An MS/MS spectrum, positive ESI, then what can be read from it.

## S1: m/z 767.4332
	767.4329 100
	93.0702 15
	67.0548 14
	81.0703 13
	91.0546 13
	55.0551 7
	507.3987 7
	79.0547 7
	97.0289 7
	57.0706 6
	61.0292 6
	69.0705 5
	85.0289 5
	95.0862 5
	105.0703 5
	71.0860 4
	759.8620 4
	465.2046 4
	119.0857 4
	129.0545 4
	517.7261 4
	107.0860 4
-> By mass alone: 97.0289 C5H5O2+, 95.0862 C7H11+, 93.0702 C7H9+, 91.0546 C7H7+, 85.0289 C4H5O2+, 81.0703 C6H9+, 79.0547 C6H7+, 67.0548 C5H7+. CE 27.5.

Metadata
Species named by the depositors: Alsophila spinulosa
Instrument: Q Exactive
Title: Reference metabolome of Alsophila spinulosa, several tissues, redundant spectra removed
